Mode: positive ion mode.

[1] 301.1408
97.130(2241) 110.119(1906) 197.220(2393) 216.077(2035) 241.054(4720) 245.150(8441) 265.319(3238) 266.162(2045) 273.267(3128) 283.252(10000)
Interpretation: Best ion formula, uncertain: C16H22NaO4+. This scan alone may not settle the call. Some main peaks are unassigned, so the spectrum may be mixed. It comes off at 30.8 min.

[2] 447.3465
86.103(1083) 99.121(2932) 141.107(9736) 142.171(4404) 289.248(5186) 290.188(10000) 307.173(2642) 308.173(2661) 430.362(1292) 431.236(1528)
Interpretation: Best ion formula, uncertain: C28H47O4+. Some main peaks are unassigned, so the spectrum may be mixed. It comes off at 30.5 min.

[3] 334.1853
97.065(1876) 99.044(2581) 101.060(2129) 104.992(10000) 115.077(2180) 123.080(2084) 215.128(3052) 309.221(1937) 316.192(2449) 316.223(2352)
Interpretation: Small ions: 101.060 C5H9O2+, 99.044 C5H7O2+, 97.065 C6H9O+. No confident formula. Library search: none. It comes off at 31.6 min.

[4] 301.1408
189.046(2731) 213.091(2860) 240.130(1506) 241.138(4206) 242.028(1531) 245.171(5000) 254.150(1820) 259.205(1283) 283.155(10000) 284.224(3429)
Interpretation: Best ion formula, uncertain: C16H22NaO4+. This scan alone may not settle the call. It comes off at 31.4 min.

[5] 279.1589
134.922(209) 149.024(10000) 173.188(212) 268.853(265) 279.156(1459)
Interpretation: C16H23O4+; most likely C16H22O4 as [M+H]+. No structure assigned. Class: Benzene and substituted derivatives. Confidence 0.78. It comes off at 31.4 min.
Chance of each structure for C16H22O4 [M+H]+: Dibutyl phthalate, CCCCOC(=O)c1ccccc1C(=O)OCCCC 0.27; Diisobutyl phthalate, CC(C)COC(=O)c1ccccc1C(=O)OCC(C)C 0.07; Octyl hydrogen phthalate, CCCCCCCCOC(=O)c1ccccc1C(=O)O 0.07; something else 0.59

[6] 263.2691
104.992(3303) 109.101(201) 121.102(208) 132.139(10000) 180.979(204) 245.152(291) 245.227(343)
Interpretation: Best ion formula, uncertain: C14H35N2O2+. Confidence 0.74. It comes off at 31.0 min.

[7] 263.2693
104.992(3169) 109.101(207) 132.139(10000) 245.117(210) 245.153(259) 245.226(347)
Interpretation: Best ion formula, uncertain: C14H35N2O2+. Confidence 0.74. It comes off at 31.3 min.

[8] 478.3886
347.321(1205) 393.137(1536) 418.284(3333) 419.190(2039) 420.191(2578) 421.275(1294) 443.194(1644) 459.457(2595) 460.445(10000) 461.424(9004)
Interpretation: Best ion formula, uncertain: C29H52NO4+. Some main peaks are unassigned, so the spectrum may be mixed. It comes off at 30.7 min.

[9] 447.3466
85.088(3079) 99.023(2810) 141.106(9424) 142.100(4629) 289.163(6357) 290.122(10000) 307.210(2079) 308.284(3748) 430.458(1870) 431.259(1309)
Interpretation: Best ion formula, uncertain: C28H47O4+. This scan alone may not settle the call. Some main peaks are unassigned, so the spectrum may be mixed. It comes off at 31.2 min.

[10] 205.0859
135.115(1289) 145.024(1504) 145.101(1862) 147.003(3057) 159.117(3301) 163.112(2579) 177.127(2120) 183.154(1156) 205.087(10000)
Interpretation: Best ion formula, uncertain: C12H13O3+. This scan alone may not settle the call. It comes off at 30.4 min.

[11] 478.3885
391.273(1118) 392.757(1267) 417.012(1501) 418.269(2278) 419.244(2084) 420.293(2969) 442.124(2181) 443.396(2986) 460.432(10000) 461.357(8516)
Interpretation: Best ion formula, uncertain: C29H52NO4+. Some main peaks are unassigned, so the spectrum may be mixed. It comes off at 30.9 min.

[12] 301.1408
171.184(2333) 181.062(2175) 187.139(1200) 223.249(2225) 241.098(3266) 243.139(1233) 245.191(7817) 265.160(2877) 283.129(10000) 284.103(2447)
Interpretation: Best ion formula, uncertain: C16H22NaO4+. It comes off at 30.4 min.

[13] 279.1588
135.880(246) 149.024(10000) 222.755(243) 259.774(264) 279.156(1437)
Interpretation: C16H23O4+; most likely C16H22O4 as [M+H]+. No structure assigned. Class: Benzene and substituted derivatives. Confidence 0.78. It comes off at 31.0 min.
Chance of each structure for C16H22O4 [M+H]+: Dibutyl phthalate, CCCCOC(=O)c1ccccc1C(=O)OCCCC 0.27; Diisobutyl phthalate, CC(C)COC(=O)c1ccccc1C(=O)OCC(C)C 0.07; Octyl hydrogen phthalate, CCCCCCCCOC(=O)c1ccccc1C(=O)O 0.07; something else 0.59

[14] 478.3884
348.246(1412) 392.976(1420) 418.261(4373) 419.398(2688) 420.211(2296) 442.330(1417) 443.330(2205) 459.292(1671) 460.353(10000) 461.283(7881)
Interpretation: Best ion formula, uncertain: C29H52NO4+. Some main peaks are unassigned, so the spectrum may be mixed. It comes off at 31.5 min.

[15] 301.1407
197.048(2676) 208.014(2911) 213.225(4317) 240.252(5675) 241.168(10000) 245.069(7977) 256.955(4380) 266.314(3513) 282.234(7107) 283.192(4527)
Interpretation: Best ion formula, uncertain: C16H22NaO4+. This scan alone may not settle the call. Some main peaks are unassigned, so the spectrum may be mixed. It comes off at 31.2 min.

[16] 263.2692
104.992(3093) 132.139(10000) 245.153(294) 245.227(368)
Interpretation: Best ion formula, uncertain: C14H35N2O2+. Confidence 0.74. It comes off at 31.5 min.

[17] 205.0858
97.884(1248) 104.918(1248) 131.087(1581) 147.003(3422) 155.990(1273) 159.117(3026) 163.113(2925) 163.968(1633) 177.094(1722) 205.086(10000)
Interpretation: Mass differences fit C2H2O3 to 131.087. Best ion formula, uncertain: C12H13O3+. This scan alone may not settle the call. It comes off at 31.0 min.

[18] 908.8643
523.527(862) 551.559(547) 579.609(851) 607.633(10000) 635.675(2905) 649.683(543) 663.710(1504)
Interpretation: Best ion formula, uncertain: C57H114NO6+. Some main peaks are unassigned, so the spectrum may be mixed. It comes off at 30.5 min.

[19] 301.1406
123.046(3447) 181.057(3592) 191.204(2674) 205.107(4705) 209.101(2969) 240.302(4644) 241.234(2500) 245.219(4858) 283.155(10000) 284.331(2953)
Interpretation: The ion is C16H22NaO4+. This ion alone may not settle the call. Some main peaks are unassigned, so the spectrum may be mixed. It comes off at 30.2 min.

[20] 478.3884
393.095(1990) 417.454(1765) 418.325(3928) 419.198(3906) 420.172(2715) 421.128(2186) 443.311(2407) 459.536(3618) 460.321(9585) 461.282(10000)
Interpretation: Best ion formula, uncertain: C29H52NO4+. This scan alone may not settle the call. Some main peaks are unassigned, so the spectrum may be mixed. It comes off at 30.6 min.

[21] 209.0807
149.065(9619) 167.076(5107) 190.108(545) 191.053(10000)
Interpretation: Best ion formula, uncertain: C11H13O4+. Some main peaks are unassigned, so the spectrum may be mixed. It comes off at 31.5 min.

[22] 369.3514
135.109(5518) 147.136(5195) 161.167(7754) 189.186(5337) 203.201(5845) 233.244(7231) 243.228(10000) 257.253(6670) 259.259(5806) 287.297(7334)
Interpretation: The ion is C27H45+. This scan alone may not settle the call. Some main peaks are unassigned, so the spectrum may be mixed. It comes off at 30.5 min.

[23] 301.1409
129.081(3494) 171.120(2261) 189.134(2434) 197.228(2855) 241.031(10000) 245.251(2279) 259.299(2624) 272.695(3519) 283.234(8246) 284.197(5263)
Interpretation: Best ion formula, uncertain: C16H22NaO4+. This scan alone may not settle the call. Some main peaks are unassigned, so the spectrum may be mixed. It comes off at 30.6 min.

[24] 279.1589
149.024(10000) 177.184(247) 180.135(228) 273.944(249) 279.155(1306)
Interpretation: C16H23O4+; most likely C16H22O4 as [M+H]+. No structure assigned. Class: Benzene and substituted derivatives. Confidence 0.87. It comes off at 30.6 min.
Chance of each structure for C16H22O4 [M+H]+: Dibutyl phthalate, CCCCOC(=O)c1ccccc1C(=O)OCCCC 0.32; Diisobutyl phthalate, CC(C)COC(=O)c1ccccc1C(=O)OCC(C)C 0.10; Octyl hydrogen phthalate, CCCCCCCCOC(=O)c1ccccc1C(=O)O 0.07; something else 0.51

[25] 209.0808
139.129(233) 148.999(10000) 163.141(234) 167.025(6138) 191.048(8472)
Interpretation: Probably not a sample metabolite as such: calcium adduct ion, CaC5H17N2O4+. Confidence 0.74. It comes off at 30.3 min.

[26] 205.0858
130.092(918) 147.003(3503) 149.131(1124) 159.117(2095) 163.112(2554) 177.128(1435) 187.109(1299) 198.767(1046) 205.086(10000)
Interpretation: Best ion formula, uncertain: C12H13O3+. This scan alone may not settle the call. It comes off at 30.8 min.

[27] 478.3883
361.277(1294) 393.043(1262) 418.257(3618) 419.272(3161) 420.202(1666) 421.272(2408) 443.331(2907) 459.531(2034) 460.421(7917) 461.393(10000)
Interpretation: Best ion formula, uncertain: C29H52NO4+. Some main peaks are unassigned, so the spectrum may be mixed. It comes off at 30.4 min.

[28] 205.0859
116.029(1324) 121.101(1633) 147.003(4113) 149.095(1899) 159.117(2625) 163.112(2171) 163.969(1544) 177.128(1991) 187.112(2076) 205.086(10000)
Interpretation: Best ion formula, uncertain: C12H13O3+. This scan alone may not settle the call. It comes off at 31.4 min.

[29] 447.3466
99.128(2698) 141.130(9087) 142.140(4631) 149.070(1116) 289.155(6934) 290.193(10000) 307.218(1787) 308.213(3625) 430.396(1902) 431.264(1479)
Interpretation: The ion is C28H47O4+. This scan alone may not settle the call. Some main peaks are unassigned, so the spectrum may be mixed. It comes off at 31.0 min.

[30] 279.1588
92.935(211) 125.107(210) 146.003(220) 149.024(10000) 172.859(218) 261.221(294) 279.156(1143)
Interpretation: C16H23O4+; most likely C16H22O4 as [M+H]+. No structure assigned. Class: Benzene and substituted derivatives. Confidence 0.79. It comes off at 31.6 min.
Chance of each structure for C16H22O4 [M+H]+: Dibutyl phthalate, CCCCOC(=O)c1ccccc1C(=O)OCCCC 0.29; Diisobutyl phthalate, CC(C)COC(=O)c1ccccc1C(=O)OCC(C)C 0.08; Octyl hydrogen phthalate, CCCCCCCCOC(=O)c1ccccc1C(=O)O 0.07; 2-Methyl butyl propyl phthalate, CCCOC(=O)c1ccccc1C(=O)OCC(C)CC 0.03; something else 0.53

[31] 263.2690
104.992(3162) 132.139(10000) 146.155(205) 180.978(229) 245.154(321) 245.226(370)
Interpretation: Best ion formula, uncertain: C14H35N2O2+. Confidence 0.74. It comes off at 30.7 min.

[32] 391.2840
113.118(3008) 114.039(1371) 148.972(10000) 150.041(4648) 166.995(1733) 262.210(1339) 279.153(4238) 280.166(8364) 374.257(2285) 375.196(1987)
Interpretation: Best ion formula, uncertain: C24H39O4+. This scan alone may not settle the call. Some main peaks are unassigned, so the spectrum may be mixed. It comes off at 30.0 min.

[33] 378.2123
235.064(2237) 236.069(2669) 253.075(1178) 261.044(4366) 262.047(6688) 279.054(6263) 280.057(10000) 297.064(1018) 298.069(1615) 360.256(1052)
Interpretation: Best ion formula, uncertain: C17H32NO8+. The call may need more than this one scan. It comes off at 30.1 min.

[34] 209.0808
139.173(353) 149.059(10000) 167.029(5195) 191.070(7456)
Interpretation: Mass differences fit H2O to 191.070, C2H4O2 to 149.059. C11H13O4+; most likely C11H12O4 as [M+H]+. No structure assigned. It comes off at 31.1 min.

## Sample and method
Organism: Homo sapiens
Acquired on: LTQ Orbitrap Velos
Preparation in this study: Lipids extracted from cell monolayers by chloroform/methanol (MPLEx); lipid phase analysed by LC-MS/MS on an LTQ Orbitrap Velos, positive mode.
Sample: extract: chloroform/methanol lipid phase (MPLEx); method: lipidomics LC-MS/MS positive mode, LTQ Orbitrap Velos; treatment: Ebola virus infection; material: hepatocarcinoma cell line cells; time: 0 h
Study: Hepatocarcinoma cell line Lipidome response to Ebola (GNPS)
